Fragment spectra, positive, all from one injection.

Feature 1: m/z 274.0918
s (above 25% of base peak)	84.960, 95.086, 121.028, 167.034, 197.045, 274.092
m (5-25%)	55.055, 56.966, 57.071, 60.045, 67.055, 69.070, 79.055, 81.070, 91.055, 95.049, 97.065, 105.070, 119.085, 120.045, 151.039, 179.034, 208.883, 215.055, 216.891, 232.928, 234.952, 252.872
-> [M+H-H2O]+ of C11H17NO8; a weak lead is 5-N-Acetyl-2-deoxy-2,3-didehydro-neuraminic acid, CC(=O)NC1C(O)C=C(C(=O)O)OC1C(O)C(O)CO or something close to it. Observed at 20 s.
Peak assignments: 55.055 C4H7+; 57.071 C4H9+; 60.045 C2H6NO+; 67.055 C5H7+; 69.070 C5H9+; 79.055 C6H7+; 81.070 C6H9+; 91.055 C7H7+; 95.049 C6H7O+; 95.086 C7H11+; 97.065 C6H9O+; 105.070 C8H9+; 119.085 C9H11+; 120.045 C7H6NO+; 121.028 C7H5O2+; 151.039 C8H7O3+; 167.034 C8H7O4+; 179.034 C9H7O4+ (C2H9NO3 lost); 197.045 C9H9O5+ (C2H7NO2 lost); 215.055 C9H11O6+ (C2H5NO lost); 274.092 C11H16NO7+ (precursor)
Possible structures (probability): 5-N-Acetyl-2-deoxy-2,3-didehydro-neuraminic acid, CC(=O)NC1C(O)C=C(C(=O)O)OC1C(O)C(O)CO as [M+H-H2O]+: 23%; N-acetylneuraminate, CC(=O)NC1C(O)CC(O)(C(=O)O)OC1C(O)C(O)CO as [M+H-2H2O]+: 23%; CC(=O)NC1C2CC(O)(OC1C(O)C(O)CO)C(=O)O2 as [M+H-H2O]+: 7%; something else: 47%

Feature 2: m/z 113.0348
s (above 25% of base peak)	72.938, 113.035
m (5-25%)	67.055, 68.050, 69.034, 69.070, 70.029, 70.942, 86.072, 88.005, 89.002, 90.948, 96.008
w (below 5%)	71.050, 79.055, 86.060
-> Best ion formula, uncertain: C4H5N2O2+. This scan alone may not settle the call. Much of the strong signal is not assigned to this ion. Observed at 23 s.

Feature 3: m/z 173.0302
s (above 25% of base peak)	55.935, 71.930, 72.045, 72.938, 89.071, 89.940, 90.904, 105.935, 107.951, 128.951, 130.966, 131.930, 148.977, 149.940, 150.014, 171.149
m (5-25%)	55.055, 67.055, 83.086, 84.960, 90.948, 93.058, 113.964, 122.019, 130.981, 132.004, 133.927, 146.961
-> Reads as inorganic or metal-containing ion. Observed at 21 s.

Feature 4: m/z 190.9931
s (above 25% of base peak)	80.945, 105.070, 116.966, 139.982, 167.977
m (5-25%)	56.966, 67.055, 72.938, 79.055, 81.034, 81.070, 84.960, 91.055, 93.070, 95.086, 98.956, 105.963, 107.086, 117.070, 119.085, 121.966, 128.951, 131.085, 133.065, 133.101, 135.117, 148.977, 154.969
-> Reads as inorganic or metal-containing ion. This scan alone may not settle the call. Observed at 26 s.

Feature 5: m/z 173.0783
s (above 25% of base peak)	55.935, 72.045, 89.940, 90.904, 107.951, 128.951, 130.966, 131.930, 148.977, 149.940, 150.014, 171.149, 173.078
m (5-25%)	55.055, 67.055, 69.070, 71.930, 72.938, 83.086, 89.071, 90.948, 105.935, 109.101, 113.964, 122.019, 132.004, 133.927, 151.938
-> Best ion formula, uncertain: C6H14NaO4+. This spectrum alone may not be enough to confirm it. Much of the strong signal is not assigned to this ion. Observed at 23 s.

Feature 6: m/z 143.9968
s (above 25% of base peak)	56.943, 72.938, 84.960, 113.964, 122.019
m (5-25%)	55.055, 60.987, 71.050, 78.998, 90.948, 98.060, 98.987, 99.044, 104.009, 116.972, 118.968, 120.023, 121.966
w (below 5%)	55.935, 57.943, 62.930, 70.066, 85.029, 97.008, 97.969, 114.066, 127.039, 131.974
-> Reads as inorganic or metal-containing ion. This scan alone may not settle the call. Observed at 23 s.

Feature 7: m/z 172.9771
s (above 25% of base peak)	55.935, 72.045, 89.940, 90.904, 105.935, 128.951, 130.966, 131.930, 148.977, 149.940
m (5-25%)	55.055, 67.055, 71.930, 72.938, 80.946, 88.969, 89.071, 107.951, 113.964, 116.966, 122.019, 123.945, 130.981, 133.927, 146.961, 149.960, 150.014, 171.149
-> Reads as inorganic or metal-containing ion. Observed at 18 s.

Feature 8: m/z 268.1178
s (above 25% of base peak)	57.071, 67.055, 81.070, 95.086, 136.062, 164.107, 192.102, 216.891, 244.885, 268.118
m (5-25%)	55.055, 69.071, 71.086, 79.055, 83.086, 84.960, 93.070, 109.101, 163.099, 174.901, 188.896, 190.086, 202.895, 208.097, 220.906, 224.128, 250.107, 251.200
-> Best ion formula, uncertain: C13H18NO5+. Observed at 18 s.
Peak assignments: 55.055 C4H7+; 57.071 C4H9+; 67.055 C5H7+; 69.071 C5H9+; 71.086 C5H11+; 79.055 C6H7+; 81.070 C6H9+; 83.086 C6H11+; 93.070 C7H9+; 95.086 C7H11+; 109.101 C8H13+; 136.062 C4H10NO4+; 163.099 C10H13NO+•; 164.107 C10H14NO+; 190.086 C11H12NO2+ (C2H6O3 lost); 192.102 C11H14NO2+ (C2H4O3 lost); 208.097 C11H14NO3+ (C2H4O2 lost); 224.128 C12H18NO3+ (CO2 lost); 250.107 C13H16NO4+ (H2O lost); 268.118 C13H18NO5+ (precursor)

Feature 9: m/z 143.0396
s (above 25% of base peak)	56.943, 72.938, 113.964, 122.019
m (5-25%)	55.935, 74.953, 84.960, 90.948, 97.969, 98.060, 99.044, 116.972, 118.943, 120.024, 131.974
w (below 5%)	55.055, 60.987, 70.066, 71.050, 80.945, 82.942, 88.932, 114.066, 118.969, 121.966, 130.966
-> Low-mass fragments fit 98.060 C5H8NO+. Formula: undetermined. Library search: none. Observed at 24 s.

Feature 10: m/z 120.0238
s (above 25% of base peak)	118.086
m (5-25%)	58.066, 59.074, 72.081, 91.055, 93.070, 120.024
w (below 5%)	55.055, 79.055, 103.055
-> Formula: undetermined. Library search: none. Observed at 23 s.

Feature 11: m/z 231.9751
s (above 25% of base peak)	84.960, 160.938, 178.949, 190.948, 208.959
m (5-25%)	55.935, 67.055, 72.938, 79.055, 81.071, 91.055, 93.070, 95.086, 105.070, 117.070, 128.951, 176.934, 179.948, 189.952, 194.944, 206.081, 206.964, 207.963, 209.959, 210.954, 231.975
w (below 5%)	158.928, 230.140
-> Reads as inorganic or metal-containing ion. Observed at 18 s.

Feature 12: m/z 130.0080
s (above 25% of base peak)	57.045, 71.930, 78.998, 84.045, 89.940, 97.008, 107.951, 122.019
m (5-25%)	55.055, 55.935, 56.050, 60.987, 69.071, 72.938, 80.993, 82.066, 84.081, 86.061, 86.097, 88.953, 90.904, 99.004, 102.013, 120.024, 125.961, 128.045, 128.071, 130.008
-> Formula: undetermined. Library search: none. Observed at 24 s.

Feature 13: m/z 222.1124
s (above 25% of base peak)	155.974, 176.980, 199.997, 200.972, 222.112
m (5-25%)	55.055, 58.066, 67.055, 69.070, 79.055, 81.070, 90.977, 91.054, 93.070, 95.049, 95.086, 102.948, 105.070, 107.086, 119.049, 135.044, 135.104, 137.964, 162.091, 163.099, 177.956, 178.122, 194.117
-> Best ion formula, uncertain: C12H16NO3+. This spectrum alone may not be enough to confirm it. Observed at 23 s.
Peak assignments: 55.055 C4H7+; 58.066 C3H8N+; 67.055 C5H7+; 69.070 C5H9+; 79.055 C6H7+; 81.070 C6H9+; 91.054 C7H7+; 93.070 C7H9+; 95.049 C6H7O+; 95.086 C7H11+; 105.070 C8H9+; 107.086 C8H11+; 119.049 C8H7O+; 135.044 C8H7O2+ (C4H9NO lost); 135.104 C9H13N+•; 162.091 C10H12NO+ (C2H4O2 lost); 163.099 C10H13NO+•; 178.122 C11H16NO+ (CO2 lost); 194.117 C11H16NO2+ (CO lost); 222.112 C12H16NO3+ (precursor)

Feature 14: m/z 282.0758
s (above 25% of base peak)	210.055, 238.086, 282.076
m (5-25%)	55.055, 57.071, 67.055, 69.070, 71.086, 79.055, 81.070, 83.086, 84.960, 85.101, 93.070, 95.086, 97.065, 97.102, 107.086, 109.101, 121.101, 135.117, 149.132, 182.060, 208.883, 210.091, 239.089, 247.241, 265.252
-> Best ion formula, uncertain: C16H12NO4+. Observed at 26 s.

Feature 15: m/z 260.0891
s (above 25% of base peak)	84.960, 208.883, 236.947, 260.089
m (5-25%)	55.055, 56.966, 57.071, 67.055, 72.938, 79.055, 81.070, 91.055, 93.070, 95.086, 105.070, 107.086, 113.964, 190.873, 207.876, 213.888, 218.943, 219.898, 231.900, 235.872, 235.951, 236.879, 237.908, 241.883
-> Low-mass fragments fit 107.086 C8H11+, 105.070 C8H9+, 95.086 C7H11+, 93.070 C7H9+, 91.055 C7H7+, 81.070 C6H9+, 79.055 C6H7+, 67.055 C5H7+, 57.071 C4H9+. Commonly read as 91.055 (benzyl or tropylium), though other structures fit. Formula: undetermined. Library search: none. Observed at 22 s.

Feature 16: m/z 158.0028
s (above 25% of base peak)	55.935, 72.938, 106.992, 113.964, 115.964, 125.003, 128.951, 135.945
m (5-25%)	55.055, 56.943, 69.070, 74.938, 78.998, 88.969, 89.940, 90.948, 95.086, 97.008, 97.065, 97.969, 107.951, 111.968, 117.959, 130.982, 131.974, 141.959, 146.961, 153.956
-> Reads as inorganic or metal-containing ion. Observed at 24 s.

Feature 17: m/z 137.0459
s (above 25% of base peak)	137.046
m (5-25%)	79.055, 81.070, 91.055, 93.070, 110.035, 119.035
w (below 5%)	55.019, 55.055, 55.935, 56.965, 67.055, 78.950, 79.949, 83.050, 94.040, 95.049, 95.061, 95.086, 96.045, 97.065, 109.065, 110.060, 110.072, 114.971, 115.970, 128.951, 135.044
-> Likely formula C5H4N4O ([M+H]+, ion C5H5N4O+). Observed at 20 s.

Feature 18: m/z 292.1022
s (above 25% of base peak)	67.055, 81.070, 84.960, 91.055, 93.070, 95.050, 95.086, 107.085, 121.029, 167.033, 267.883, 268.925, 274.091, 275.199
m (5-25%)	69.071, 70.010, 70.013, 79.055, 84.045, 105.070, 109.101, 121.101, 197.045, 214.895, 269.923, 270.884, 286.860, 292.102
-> Likely formula C11H17NO8 ([M+H]+, ion C11H18NO8+). Observed at 22 s.
Peak assignments: 67.055 C5H7+; 69.071 C5H9+; 79.055 C6H7+; 81.070 C6H9+; 84.045 C4H6NO+; 91.055 C7H7+; 93.070 C7H9+; 95.050 C6H7O+; 95.086 C7H11+; 105.070 C8H9+; 107.085 C8H11+; 109.101 C8H13+; 121.029 C7H5O2+; 121.101 C9H13+; 167.033 C8H7O4+; 197.045 C9H9O5+ (C2H9NO3 lost); 292.102 C11H18NO8+ (precursor)
Possible structures (probability): 5-N-Acetyl-2-deoxy-2,3-didehydro-neuraminic acid, CC(=O)NC1C(O)C=C(C(=O)O)OC1C(O)C(O)CO as [M+H]+: 27%; N-acetylneuraminate, CC(=O)NC1C(O)CC(O)(C(=O)O)OC1C(O)C(O)CO as [M+H-H2O]+: 8%; Aceneuramic acid, CC(=O)NC(C(O)CC(=O)C(=O)O)C(O)C(O)C(O)CO as [M+H-H2O]+: 5%; CC(=O)NC1C2CC(O)(OC1C(O)C(O)CO)C(=O)O2 as [M+H]+: 5%; CC(=O)NC(C1C=C(O)C(=O)O1)C(O)C(O)C(O)CO as [M+H]+: 3%; something else: 52%

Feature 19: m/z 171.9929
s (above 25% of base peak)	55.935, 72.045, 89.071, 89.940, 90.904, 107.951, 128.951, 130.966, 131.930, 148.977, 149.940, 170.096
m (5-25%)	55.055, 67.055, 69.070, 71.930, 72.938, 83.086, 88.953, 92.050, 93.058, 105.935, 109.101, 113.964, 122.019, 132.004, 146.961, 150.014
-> Reads as inorganic or metal-containing ion. This scan alone may not settle the call. Observed at 23 s.

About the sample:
Source: Mus musculus
MS platform: Q Exactive
Run type: standard
Method: C8 column, positive mode, Q Exactive
Data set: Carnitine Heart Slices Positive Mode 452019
